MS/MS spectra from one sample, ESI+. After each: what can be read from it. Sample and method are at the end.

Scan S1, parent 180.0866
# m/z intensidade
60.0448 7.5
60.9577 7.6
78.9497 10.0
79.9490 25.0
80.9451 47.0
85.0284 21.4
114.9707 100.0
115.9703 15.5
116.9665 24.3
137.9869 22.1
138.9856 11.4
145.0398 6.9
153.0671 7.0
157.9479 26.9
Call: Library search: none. No confident formula. Small ions: 60.0448 C2H6NO+.

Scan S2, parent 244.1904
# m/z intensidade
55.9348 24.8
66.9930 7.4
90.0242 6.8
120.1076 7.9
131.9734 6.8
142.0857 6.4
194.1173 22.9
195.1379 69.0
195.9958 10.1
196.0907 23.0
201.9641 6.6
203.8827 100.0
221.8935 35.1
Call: Best ion formula, uncertain: C13H26NO3+. Some main peaks are unassigned, so the spectrum may be mixed.

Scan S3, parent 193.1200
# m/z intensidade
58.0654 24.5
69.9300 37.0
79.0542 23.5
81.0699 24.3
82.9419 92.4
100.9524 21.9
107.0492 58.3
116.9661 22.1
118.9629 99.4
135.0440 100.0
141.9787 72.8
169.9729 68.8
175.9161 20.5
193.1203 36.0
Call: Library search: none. No confident formula. Small ions: 81.0699 C6H9+, 58.0654 C3H8N+.

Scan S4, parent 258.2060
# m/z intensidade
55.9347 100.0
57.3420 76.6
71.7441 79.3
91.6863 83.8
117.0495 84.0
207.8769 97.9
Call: Best ion formula, uncertain: C14H28NO3+. Some main peaks are unassigned, so the spectrum may be mixed.

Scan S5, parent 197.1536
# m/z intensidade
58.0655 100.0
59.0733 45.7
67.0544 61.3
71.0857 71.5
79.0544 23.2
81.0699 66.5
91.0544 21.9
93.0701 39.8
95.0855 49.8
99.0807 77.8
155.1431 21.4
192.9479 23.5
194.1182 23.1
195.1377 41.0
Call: Composition C12H21O2+; not identified further. Estimated probability 0.98.
Fragment ions: 67.0544 C5H7+ loss of C7H14O2; 71.0857 C5H11+ loss of C7H10O2; 79.0544 C6H7+ loss of C6H14O2; 81.0699 C6H9+ loss of C6H12O2; 91.0544 C7H7+ loss of C5H14O2; 93.0701 C7H9+ loss of C5H12O2; 95.0855 C7H11+ loss of C5H10O2; 99.0807 C6H11O+ loss of C6H10O; 155.1431 C10H19O+ loss of C2H2O

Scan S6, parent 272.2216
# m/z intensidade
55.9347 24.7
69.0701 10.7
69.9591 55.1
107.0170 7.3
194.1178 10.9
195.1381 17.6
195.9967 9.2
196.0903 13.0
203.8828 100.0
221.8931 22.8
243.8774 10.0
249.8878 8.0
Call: Best ion formula, uncertain: C15H30NO3+. Some main peaks are unassigned, so the spectrum may be mixed.

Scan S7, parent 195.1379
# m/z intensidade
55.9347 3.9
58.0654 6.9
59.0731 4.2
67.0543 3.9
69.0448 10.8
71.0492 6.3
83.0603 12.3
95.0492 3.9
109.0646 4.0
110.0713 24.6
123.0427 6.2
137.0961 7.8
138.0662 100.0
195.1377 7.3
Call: Best ion formula, uncertain: C12H19O2+. This spectrum alone may not be enough to confirm it.

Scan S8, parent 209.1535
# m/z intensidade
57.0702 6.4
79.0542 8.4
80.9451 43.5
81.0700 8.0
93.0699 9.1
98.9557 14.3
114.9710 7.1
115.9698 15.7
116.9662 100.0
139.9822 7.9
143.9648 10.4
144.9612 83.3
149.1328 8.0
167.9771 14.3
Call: Composition C13H21O2+; not identified further. Some main peaks are unassigned, so the spectrum may be mixed.

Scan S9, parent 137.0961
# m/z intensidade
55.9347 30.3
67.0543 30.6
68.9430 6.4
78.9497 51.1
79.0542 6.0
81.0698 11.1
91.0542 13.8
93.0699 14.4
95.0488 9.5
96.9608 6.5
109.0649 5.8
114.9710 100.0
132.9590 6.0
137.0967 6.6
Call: Composition C9H13O+; not identified further. Some main peaks are unassigned, so the spectrum may be mixed.

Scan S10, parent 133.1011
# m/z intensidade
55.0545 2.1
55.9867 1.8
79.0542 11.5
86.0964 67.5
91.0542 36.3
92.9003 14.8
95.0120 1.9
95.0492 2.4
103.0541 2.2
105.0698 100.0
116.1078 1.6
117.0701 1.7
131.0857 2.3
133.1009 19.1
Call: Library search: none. No confident formula. Neutral losses: C2H4 to 105.0698, C3H6 to 91.0542. Small ions: 105.0698 C8H9+, 91.0542 C7H7+, 79.0542 C6H7+. Commonly read as 91.0542 (benzyl or tropylium), though other structures fit.

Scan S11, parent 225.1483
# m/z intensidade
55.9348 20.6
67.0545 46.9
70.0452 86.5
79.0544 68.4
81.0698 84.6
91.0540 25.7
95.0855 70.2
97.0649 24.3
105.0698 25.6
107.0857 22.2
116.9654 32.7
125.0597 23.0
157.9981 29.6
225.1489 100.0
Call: Composition C13H21O3+; not identified further. Estimated probability 0.99.
Ranked candidates for C13H20O3 [M+H]+: Methyl jasmonate, CCC=CCC1C(=O)CCC1CC(=O)OC, p=0.17; other, p=0.83
Fragment ions: 67.0545 C5H7+ loss of C8H14O3; 79.0544 C6H7+ loss of C7H14O3; 81.0698 C6H9+ loss of C7H12O3; 91.0540 C7H7+ loss of C6H14O3; 95.0855 C7H11+ loss of C6H10O3; 97.0649 C6H9O+ loss of C7H12O2; 105.0698 C8H9+ loss of C5H12O3; 107.0857 C8H11+ loss of C5H10O3; 125.0597 C7H9O2+ loss of C6H12O; 225.1489 C13H21O3+ (precursor)

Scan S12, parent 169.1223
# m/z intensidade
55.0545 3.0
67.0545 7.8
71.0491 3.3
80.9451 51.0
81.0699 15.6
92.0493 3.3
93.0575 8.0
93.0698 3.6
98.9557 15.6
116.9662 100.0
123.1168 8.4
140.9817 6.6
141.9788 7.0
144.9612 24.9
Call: C10H17O2+; most likely C10H16O2 as [M+H]+. No structure assigned. Some main peaks are unassigned, so the spectrum may be mixed.

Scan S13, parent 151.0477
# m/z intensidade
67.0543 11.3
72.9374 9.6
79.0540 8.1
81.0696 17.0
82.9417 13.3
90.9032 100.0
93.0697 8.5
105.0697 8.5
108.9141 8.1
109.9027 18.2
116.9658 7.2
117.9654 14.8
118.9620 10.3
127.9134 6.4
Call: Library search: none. No confident formula.

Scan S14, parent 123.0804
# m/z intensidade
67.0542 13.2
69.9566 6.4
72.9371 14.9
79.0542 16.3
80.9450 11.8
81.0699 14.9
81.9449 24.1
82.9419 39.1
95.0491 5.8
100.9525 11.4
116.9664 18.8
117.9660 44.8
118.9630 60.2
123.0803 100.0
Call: Best ion formula, uncertain: C8H11O+. Some main peaks are unassigned, so the spectrum may be mixed.

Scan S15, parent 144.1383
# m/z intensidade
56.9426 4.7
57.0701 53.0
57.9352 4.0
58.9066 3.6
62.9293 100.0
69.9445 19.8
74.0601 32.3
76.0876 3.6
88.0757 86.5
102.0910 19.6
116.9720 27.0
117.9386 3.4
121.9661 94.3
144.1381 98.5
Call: C8H18NO+; most likely C8H17NO as [M+H]+. No structure assigned.

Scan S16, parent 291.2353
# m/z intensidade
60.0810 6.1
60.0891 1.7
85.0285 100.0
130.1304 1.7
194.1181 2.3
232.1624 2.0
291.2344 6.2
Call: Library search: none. No confident formula. Small ions: 85.0285 C4H5O2+, 60.0810 C3H10N+. Commonly read as 85.0285 (the acylcarnitine marker), though other structures fit.

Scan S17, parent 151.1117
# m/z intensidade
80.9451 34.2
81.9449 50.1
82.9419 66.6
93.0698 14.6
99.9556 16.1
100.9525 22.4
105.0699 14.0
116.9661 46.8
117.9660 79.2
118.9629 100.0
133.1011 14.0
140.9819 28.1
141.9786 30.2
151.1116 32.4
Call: Composition C10H15O+; not identified further. Some main peaks are unassigned, so the spectrum may be mixed.

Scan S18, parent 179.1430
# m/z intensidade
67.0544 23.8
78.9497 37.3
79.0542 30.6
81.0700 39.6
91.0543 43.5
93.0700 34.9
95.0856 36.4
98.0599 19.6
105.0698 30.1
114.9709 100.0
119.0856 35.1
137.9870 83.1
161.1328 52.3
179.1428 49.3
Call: Composition C12H19O+; not identified further. Estimated probability 1.00.
Fragment ions: 67.0544 C5H7+ loss of C7H12O; 79.0542 C6H7+ loss of C6H12O; 81.0700 C6H9+ loss of C6H10O; 91.0543 C7H7+ loss of C5H12O; 93.0700 C7H9+ loss of C5H10O; 95.0856 C7H11+ loss of C5H8O; 105.0698 C8H9+ loss of C4H10O; 119.0856 C9H11+ loss of C3H8O; 161.1328 C12H17+ loss of H2O; 179.1428 C12H19O+ (precursor)

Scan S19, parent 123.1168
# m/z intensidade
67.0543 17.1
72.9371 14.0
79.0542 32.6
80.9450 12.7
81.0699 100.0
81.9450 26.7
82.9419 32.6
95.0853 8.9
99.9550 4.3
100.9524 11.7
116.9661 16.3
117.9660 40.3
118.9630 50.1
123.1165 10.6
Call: Composition C9H15+; not identified further. Some main peaks are unassigned, so the spectrum may be mixed.

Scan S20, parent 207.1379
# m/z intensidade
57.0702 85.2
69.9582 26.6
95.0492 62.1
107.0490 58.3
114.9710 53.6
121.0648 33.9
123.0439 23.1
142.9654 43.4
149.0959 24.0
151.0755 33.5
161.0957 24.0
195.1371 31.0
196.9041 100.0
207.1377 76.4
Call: Best ion formula, uncertain: C13H19O2+. This spectrum alone may not be enough to confirm it. Estimated probability 0.84.
Fragment ions: 57.0702 C4H9+ loss of C9H10O2; 95.0492 C6H7O+ loss of C7H12O; 107.0490 C7H7O+ loss of C6H12O; 121.0648 C8H9O+ loss of C5H10O; 123.0439 C7H7O2+ loss of C6H12; 149.0959 C10H13O+ loss of C3H6O; 151.0755 C9H11O2+ loss of C4H8; 161.0957 C11H13O+ loss of C2H6O; 207.1377 C13H19O2+ (precursor)

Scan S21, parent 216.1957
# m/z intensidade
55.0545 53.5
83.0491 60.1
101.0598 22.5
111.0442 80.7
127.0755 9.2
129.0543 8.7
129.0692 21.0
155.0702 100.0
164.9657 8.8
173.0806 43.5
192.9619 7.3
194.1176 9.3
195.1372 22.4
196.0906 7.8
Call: C12H26NO2+; most likely C12H22O2 as [M+NH4]+. No structure assigned.

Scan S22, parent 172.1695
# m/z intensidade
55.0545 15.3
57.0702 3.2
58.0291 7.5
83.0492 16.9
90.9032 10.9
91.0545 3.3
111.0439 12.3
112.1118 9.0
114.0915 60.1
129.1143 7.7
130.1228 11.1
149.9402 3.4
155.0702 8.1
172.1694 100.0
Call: C10H22NO+; most likely C10H21NO as [M+H]+. No structure assigned. Estimated probability 0.90.
Ranked candidates for C10H21NO [M+H]+: WS-23, CNC(=O)C(C)(C(C)C)C(C)C, p=0.34; 2,5-dimethyl-4-(methylamino)heptan-3-one, CCC(C)C(NC)C(=O)C(C)C, p=0.07; 2-ethyl-N,N-dimethylhexanamide, CCCCC(CC)C(=O)N(C)C, p=0.04; other, p=0.55
Fragment ions: 55.0545 C4H7+ loss of C6H15NO; 57.0702 C4H9+ loss of C6H13NO; 58.0291 C2H4NO+ loss of C8H18; 83.0492 C5H7O+ loss of C5H15N; 112.1118 C7H14N+ loss of C3H8O; 114.0915 C6H12NO+ loss of C4H10; 130.1228 C7H16NO+ loss of C3H6; 172.1694 C10H22NO+ (precursor)

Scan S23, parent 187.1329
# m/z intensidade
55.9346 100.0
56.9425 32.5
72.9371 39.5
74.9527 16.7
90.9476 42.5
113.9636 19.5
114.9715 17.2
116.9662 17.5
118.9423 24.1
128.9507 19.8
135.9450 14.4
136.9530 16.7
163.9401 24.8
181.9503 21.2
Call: Likely inorganic or metal-containing ion. Estimated probability 0.80.

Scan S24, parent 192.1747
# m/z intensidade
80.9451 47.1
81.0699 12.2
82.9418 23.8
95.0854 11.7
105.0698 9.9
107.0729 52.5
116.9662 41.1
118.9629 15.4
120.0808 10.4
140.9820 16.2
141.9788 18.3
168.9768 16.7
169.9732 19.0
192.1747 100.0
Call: Best ion formula, uncertain: C13H22N+. Some main peaks are unassigned, so the spectrum may be mixed.

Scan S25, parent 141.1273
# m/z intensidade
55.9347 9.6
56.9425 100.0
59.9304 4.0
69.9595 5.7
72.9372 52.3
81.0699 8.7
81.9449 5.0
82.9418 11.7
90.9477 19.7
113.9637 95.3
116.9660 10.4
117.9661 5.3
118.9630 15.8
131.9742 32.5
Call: Best ion formula, uncertain: C9H17O+. Some main peaks are unassigned, so the spectrum may be mixed.

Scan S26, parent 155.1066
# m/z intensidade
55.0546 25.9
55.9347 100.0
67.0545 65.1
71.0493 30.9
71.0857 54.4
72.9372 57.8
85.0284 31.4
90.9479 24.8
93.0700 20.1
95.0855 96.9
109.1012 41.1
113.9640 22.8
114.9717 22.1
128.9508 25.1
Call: Composition C9H15O2+; not identified further. Estimated probability 1.00.
Ranked candidates: 5-pentyl-3H-furan-2-one, CCCCCC1=CCC(=O)O1 as [M+H]+, p=0.09; 4-oxononanoic acid, CCCCCC(=O)CCC(=O)O as [M+H-H2O]+, p=0.06; other, p=0.85
Fragment ions: 55.0546 C4H7+ loss of C5H8O2; 67.0545 C5H7+ loss of C4H8O2; 71.0493 C4H7O+ loss of C5H8O; 71.0857 C5H11+ loss of C4H4O2; 85.0284 C4H5O2+ loss of C5H10; 93.0700 C7H9+ loss of C2H6O2; 95.0855 C7H11+ loss of C2H4O2; 109.1012 C8H13+ loss of CH2O2

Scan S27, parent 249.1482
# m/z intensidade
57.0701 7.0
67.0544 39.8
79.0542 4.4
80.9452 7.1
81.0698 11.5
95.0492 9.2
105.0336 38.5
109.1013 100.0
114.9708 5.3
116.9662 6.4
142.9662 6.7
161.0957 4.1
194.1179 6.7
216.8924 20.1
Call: C15H21O3+; most likely C15H20O3 as [M+H]+. No structure assigned. Estimated probability 0.80.
Fragment ions: 57.0701 C4H9+ loss of C11H12O3; 67.0544 C5H7+ loss of C10H14O3; 79.0542 C6H7+ loss of C9H14O3; 81.0698 C6H9+ loss of C9H12O3; 95.0492 C6H7O+ loss of C9H14O2; 105.0336 C7H5O+ loss of C8H16O2; 109.1013 C8H13+ loss of C7H8O3; 161.0957 C11H13O+ loss of C4H8O2

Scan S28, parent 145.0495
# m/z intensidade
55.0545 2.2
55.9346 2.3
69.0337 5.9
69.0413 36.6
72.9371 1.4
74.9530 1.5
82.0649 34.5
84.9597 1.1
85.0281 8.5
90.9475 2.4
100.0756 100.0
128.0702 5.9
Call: Best ion formula, uncertain: C6H9O4+. Some main peaks are unassigned, so the spectrum may be mixed.

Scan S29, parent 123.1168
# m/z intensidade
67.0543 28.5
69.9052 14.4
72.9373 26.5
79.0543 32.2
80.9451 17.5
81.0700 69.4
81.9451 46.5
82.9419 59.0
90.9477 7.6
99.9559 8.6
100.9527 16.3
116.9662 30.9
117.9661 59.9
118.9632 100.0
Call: Composition C9H15+; not identified further. Some main peaks are unassigned, so the spectrum may be mixed.
